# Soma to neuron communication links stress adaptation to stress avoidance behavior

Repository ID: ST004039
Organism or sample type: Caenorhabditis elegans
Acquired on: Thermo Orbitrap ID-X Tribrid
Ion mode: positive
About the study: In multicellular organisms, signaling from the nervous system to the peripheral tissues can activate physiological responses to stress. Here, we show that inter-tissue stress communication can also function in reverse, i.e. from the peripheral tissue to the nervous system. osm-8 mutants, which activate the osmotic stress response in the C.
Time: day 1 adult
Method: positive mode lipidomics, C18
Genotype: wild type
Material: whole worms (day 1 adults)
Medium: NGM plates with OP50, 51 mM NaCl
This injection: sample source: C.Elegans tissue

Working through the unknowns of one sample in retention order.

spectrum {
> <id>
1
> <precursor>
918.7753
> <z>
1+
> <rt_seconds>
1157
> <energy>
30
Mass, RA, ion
109.1013, 910, C8H13+
121.1016, 822, C9H13+
123.1171, 755, C9H15+
135.1173, 879, C10H15+
261.2213, 791, C18H29O+
277.2165, 953, C18H29O2+
293.2118, 706, 
589.5195, 999, C38H69O4+
601.4932, 790, 
615.4998, 590, 
}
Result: Best ion formula, uncertain: C56H104NO8+.

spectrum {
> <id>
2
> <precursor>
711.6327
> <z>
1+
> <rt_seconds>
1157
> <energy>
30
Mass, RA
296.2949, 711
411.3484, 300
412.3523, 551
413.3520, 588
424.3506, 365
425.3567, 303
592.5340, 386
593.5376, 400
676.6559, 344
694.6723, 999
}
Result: Ion formula C43H84NO6+; adduct and structure open. The selected precursor is its M+1 isotope peak.

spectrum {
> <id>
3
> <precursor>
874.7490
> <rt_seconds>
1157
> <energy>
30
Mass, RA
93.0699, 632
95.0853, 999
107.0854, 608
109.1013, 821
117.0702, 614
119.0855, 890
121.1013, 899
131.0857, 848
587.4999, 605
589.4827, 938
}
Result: Small ions: 131.0857 C10H11+, 121.1013 C9H13+, 119.0855 C9H11+, 109.1013 C8H13+, 107.0854 C8H11+, 95.0853 C7H11+, 93.0699 C7H9+. No formula scored well. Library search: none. The spectrum may be mixed.

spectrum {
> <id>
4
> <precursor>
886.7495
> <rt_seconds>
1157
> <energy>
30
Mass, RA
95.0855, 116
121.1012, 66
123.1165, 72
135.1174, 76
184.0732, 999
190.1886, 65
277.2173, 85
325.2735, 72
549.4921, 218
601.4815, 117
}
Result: Small ions: 123.1165 C9H15+, 121.1012 C9H13+, 95.0855 C7H11+. No formula scored well. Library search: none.

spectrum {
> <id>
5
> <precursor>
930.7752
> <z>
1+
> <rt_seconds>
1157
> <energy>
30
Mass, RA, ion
109.1014, 999, C8H13+
147.1169, 441, C11H15+
293.2104, 905, C18H29O3+
523.4782, 672, 
525.1509, 420, 
589.5148, 457, 
643.8150, 447, 
}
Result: Tentatively the lipid HexCer 51:4;O3 (C57H105NO9, [M+H-H2O]+). This scan alone may not settle the call. The spectrum may be mixed.

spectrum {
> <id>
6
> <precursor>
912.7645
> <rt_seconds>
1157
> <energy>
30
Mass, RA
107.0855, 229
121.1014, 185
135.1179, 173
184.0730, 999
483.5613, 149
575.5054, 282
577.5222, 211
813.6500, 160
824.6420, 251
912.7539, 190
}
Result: Small ions: 121.1014 C9H13+, 107.0855 C8H11+. No formula scored well. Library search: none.

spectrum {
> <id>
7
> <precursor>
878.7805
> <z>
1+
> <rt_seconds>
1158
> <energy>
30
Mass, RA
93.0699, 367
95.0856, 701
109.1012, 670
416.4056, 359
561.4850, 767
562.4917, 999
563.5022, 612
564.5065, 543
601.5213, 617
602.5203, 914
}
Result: Best ion formula, uncertain: C54H104NO7+. This scan alone may not settle the call.

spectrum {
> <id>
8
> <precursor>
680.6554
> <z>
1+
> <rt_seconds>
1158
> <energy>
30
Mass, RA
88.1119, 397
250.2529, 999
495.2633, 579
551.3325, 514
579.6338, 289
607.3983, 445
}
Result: Tentatively the lipid Cer 43:1;O3 (C43H85NO4, [M+H]+). The spectrum may be mixed.

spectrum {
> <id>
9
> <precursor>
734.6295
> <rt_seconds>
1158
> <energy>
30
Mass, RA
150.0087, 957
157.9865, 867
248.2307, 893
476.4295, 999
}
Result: Best ion formula, uncertain: C45H84NO6+. This scan alone may not settle the call.

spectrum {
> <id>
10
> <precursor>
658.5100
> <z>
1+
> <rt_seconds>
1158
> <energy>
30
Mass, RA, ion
88.1122, 183, 
89.0597, 707, C4H9O2+
119.1444, 131, 
129.9449, 123, 
133.0855, 999, C6H13O3+
177.1125, 125, C8H17O4+
250.2539, 118, 
361.9586, 137, 
569.8705, 110, 
}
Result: Best ion formula, uncertain: C33H72NO11+. Class: Organooxygen compounds.
Possible structures for C33H68O11 [M+NH4]+ (probability): C13-Alcohol-10-ethoxylate, CCCCCCCCCCCCCOCCOCCOCCOCCOCCOCCOCCOCCOCCOCCO: 0.16 | none of these: 0.84

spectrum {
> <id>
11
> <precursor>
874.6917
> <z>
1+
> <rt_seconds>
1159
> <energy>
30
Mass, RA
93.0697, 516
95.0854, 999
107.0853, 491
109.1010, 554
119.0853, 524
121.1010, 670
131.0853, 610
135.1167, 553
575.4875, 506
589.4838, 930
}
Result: Small ions: 135.1167 C10H15+, 131.0853 C10H11+, 121.1010 C9H13+, 119.0853 C9H11+, 109.1010 C8H13+, 107.0853 C8H11+, 95.0854 C7H11+, 93.0697 C7H9+. No formula scored well. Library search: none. The spectrum may be mixed.

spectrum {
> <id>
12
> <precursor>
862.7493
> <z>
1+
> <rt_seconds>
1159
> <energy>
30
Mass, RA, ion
95.0853, 838, C7H11+
107.0854, 571, C8H11+
109.1013, 654, C8H13+
121.1014, 629, C9H13+
123.1171, 448, C9H15+
131.0851, 480, C10H11+
133.1012, 450, C10H13+
135.1173, 479, C10H15+
543.4406, 480, 
549.4845, 999, 
}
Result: Ion formula C53H100NO7+; adduct and structure open.

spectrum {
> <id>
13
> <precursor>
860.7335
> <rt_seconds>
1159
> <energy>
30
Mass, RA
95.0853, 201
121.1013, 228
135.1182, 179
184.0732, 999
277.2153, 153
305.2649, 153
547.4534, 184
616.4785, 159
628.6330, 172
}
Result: Small ions: 121.1013 C9H13+, 95.0853 C7H11+. No formula scored well. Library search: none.

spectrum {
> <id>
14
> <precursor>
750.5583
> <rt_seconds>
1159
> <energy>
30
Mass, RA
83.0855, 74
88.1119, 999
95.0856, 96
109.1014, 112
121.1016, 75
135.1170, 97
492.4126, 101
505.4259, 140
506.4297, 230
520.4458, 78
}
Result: Small ions: 135.1170 C10H15+, 109.1014 C8H13+, 95.0856 C7H11+, 88.1119 C5H14N+, 83.0855 C6H11+. No formula scored well. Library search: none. The spectrum may be mixed.

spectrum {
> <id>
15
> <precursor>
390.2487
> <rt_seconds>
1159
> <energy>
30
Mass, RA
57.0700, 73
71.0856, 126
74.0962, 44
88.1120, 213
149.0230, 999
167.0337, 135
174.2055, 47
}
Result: Small ions: 88.1120 C5H14N+, 71.0856 C5H11+, 57.0700 C4H9+. No formula scored well. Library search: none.
